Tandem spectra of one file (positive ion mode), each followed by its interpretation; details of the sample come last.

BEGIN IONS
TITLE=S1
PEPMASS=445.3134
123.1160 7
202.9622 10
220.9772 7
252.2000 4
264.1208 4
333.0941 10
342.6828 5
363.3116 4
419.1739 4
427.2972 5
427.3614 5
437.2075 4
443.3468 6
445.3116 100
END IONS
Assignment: The ion is C22H46NaO7+. Another ion of the same compound would help confirm this. It comes off at 5.7 min.

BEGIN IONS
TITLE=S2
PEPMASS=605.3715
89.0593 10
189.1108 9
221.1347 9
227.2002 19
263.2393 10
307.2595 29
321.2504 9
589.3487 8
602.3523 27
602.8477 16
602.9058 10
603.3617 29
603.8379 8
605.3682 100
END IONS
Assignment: Tentative composition C34H53O9+. This scan alone may not settle the call. It comes off at 5.7 min.

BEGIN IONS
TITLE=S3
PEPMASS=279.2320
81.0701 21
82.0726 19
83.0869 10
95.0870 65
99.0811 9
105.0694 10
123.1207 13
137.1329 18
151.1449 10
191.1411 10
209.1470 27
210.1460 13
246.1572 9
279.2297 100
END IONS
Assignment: Low-mass fragments fit 137.1329 C10H17+, 105.0694 C8H9+, 81.0701 C6H9+. No confident formula. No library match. It comes off at 5.7 min.

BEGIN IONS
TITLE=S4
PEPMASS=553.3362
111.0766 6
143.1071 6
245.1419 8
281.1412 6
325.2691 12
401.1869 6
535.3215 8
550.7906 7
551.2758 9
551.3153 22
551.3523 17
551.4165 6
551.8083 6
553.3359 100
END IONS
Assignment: Low-mass fragments fit 143.1071 C8H15O2+. No confident formula. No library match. It comes off at 5.5 min.

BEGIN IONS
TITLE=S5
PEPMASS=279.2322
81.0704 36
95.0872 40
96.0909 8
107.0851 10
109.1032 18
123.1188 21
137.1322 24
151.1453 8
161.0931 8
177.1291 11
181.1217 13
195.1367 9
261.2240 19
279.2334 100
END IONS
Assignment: Low-mass fragments fit 137.1322 C10H17+, 107.0851 C8H11+, 81.0704 C6H9+. No confident formula. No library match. It comes off at 5.7 min.

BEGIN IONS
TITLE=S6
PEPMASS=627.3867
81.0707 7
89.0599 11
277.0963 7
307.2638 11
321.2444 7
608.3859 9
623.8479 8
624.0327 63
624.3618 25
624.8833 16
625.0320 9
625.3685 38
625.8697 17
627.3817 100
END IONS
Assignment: Low-mass fragments fit 89.0599 C4H9O2+. Often a marker: 89.0599 (polyethylene glycol unit); isomers are possible. No confident formula. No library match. It comes off at 5.6 min.

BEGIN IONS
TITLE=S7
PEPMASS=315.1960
145.0653 5 C10H9O+
147.0815 3
171.0798 6 C12H11O+
187.1119 52 C13H15O+
188.1152 4
199.1108 8 C14H15O+
209.1320 3 C16H17+
213.1267 7 C15H17O+
227.1462 3
255.2306 3
269.1918 3
279.2323 7
295.2216 3
315.1947 100 C20H27O3+ precursor
END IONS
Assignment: Tentatively CC(C)c1ccc2c(c1)C(=O)CC1C(C)(C(=O)O)CCCC21C or a related isomer (C20H26O3, [M+H]+). This scan alone may not settle the call. Confidence 0.54. It comes off at 5.4 min.
Possible structures for C20H26O3 [M+H]+ (probability): CC(C)c1ccc2c(c1)C(=O)CC1C(C)(C(=O)O)CCCC21C (39%); CCc1c(C)ccc2c1C(=O)CC1C(C)(C(=O)O)CCCC21C (4%); other (57%)

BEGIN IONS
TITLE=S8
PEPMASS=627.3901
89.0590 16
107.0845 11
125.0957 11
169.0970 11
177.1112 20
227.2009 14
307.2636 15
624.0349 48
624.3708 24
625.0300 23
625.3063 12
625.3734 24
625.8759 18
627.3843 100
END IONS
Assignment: Tentative composition C35H56NaO8+. This scan alone may not settle the call. It comes off at 5.7 min.

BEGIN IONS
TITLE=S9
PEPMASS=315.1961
109.0978 2
141.1271 2 C9H17O+
147.0828 4
171.0788 3
171.1188 3
181.1040 2
187.1119 54 C13H15O+
188.1157 5
199.1101 7
213.1302 10
281.2530 3
287.2039 2
295.2271 6
315.1948 100 C20H27O3+ precursor
END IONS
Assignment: Tentatively CC(C)c1ccc2c(c1)C(=O)CC1C(C)(C(=O)O)CCCC21C or a related isomer (C20H26O3, [M+H]+). This scan alone may not settle the call. Confidence 0.69. It comes off at 5.5 min.
Possible structures for C20H26O3 [M+H]+ (probability): CC(C)c1ccc2c(c1)C(=O)CC1C(C)(C(=O)O)CCCC21C (39%); other (61%)

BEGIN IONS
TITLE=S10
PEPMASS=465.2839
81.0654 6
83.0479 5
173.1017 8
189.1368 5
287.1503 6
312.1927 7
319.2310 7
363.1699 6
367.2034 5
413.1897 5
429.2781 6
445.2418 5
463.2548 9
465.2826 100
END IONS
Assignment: Tentative composition C26H41O7+. This scan alone may not settle the call. It comes off at 5.5 min.

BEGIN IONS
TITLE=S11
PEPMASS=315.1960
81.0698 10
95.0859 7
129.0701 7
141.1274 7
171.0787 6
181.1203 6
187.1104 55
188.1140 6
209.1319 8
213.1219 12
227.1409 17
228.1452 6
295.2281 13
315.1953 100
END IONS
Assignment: C20H27O3+; most likely C20H26O3 as [M+H]+. No structure assigned. It comes off at 5.4 min.

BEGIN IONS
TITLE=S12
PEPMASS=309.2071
81.0703 9 C6H9+
111.0804 5 C7H11O+
165.0901 41 C10H13O2+
179.1032 5
182.0710 5
193.1230 83
194.1254 5
195.1392 6
263.1960 7
291.1949 100 C18H27O3+ (loss of H2O)
292.1991 18
293.2085 6
307.1782 6
307.2080 7
END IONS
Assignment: The ion is C18H29O4+. This scan alone may not settle the call. Confidence 0.94. It comes off at 5.6 min.

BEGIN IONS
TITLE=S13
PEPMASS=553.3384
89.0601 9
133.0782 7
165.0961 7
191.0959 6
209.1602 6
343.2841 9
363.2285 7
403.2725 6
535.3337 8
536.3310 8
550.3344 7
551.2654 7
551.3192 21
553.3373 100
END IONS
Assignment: Low-mass fragments fit 89.0601 C4H9O2+. Often a marker: 89.0601 (polyethylene glycol unit); isomers are possible. No confident formula. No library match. It comes off at 5.5 min.

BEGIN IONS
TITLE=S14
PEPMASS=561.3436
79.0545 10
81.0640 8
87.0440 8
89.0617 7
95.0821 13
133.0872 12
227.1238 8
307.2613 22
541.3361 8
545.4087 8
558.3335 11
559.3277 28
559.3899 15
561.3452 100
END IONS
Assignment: Neutral losses: HF to 541.3361. Low-mass fragments fit 87.0440 C4H7O2+, 79.0545 C6H7+. No confident formula. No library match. It comes off at 5.7 min.

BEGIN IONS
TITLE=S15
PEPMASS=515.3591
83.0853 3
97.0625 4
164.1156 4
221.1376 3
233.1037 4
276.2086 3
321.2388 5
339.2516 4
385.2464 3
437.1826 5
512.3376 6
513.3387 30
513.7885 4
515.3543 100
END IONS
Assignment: Tentative composition C28H51O8+. This scan alone may not settle the call. It comes off at 5.5 min.

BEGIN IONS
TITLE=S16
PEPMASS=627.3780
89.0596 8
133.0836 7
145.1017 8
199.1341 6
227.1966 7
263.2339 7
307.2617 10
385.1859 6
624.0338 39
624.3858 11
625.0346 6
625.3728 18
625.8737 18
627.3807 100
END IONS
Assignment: Low-mass fragments fit 89.0596 C4H9O2+. Often a marker: 89.0596 (polyethylene glycol unit); isomers are possible. No confident formula. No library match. It comes off at 5.7 min.

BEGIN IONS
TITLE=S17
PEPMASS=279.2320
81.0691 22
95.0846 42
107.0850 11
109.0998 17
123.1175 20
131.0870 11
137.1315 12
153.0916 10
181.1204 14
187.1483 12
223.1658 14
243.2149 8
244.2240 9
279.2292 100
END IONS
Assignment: Low-mass fragments fit 137.1315 C10H17+, 107.0850 C8H11+, 95.0846 C7H11+, 81.0691 C6H9+. No confident formula. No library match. It comes off at 5.7 min.

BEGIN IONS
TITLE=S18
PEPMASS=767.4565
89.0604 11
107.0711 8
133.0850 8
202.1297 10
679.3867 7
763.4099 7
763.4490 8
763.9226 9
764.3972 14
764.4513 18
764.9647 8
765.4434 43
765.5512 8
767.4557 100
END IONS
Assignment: Tentative composition C41H67O13+. It comes off at 5.5 min.

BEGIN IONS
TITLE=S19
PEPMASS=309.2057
85.1007 7 C6H13+
123.0419 7
133.0983 10
164.1038 9
192.1345 11
193.1211 100 C12H17O2+
194.1294 11 C12H18O2+•
235.1456 6
275.2157 8
291.1951 19 C18H27O3+ (loss of H2O)
292.1577 7
293.2086 11
307.1869 17
307.2188 9
END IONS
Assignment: C18H29O4+; most likely C18H28O4 as [M+H]+. No structure assigned. Confidence 0.80. It comes off at 5.5 min.

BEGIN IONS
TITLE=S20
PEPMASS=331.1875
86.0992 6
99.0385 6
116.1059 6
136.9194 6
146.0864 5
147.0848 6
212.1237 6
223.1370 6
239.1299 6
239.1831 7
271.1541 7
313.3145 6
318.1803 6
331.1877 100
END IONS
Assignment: Tentative composition C18H28NaO4+. This scan alone may not settle the call. It comes off at 5.6 min.

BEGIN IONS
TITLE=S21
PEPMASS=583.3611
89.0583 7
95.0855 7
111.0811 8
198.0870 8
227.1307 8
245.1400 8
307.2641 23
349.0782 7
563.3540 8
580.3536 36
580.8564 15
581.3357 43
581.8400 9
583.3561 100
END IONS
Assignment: Tentative composition C33H52NaO7+. This scan alone may not settle the call. It comes off at 5.6 min.

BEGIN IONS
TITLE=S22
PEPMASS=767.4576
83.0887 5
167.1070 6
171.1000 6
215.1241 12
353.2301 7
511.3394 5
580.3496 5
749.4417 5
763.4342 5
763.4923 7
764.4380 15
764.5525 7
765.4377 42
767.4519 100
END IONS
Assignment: Low-mass fragments fit 167.1070 C10H15O2+. No confident formula. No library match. It comes off at 5.4 min.

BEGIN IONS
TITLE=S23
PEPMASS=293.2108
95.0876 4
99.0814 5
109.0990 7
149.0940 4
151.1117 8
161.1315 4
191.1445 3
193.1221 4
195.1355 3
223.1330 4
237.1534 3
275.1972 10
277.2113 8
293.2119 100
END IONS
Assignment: Tentative composition C18H29O3+. It comes off at 5.4 min.

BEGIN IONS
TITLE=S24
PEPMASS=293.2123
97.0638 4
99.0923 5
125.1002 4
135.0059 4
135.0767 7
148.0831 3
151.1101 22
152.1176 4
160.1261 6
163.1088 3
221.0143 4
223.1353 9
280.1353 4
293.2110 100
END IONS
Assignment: The ion is C18H29O3+. This scan alone may not settle the call. It comes off at 5.4 min.

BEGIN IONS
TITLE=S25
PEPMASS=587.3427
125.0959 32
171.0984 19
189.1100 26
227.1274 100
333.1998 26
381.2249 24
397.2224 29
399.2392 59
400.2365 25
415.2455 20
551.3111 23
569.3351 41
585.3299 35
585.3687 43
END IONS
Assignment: Tentative composition C30H51O11+. This scan alone may not settle the call. It comes off at 5.4 min.

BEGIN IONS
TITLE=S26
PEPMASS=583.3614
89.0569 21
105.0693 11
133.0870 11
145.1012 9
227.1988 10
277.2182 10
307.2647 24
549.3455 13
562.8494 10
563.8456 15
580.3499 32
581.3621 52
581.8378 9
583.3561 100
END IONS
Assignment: Tentative composition C33H52NaO7+. This scan alone may not settle the call. It comes off at 5.6 min.

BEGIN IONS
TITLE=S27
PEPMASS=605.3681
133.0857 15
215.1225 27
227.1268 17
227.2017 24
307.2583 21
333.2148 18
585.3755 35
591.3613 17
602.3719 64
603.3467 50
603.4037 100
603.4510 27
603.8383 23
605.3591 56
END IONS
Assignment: Low-mass fragments fit 133.0857 C6H13O3+. Often a marker: 133.0857 (polyethylene glycol unit); isomers are possible. No confident formula. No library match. It comes off at 5.6 min.

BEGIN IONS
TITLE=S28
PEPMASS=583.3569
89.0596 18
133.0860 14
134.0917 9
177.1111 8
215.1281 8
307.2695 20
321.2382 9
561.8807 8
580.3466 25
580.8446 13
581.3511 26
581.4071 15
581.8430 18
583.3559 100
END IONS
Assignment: Low-mass fragments fit 133.0860 C6H13O3+, 89.0596 C4H9O2+. Often a marker: 133.0860 (polyethylene glycol unit), 89.0596 (polyethylene glycol unit); isomers are possible. No confident formula. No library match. It comes off at 5.7 min.

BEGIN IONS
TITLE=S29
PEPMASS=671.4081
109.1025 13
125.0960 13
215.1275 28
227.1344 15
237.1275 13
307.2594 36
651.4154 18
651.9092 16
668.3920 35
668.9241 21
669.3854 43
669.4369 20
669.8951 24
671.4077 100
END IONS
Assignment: Low-mass fragments fit 125.0960 C8H13O+. No confident formula. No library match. It comes off at 5.7 min.
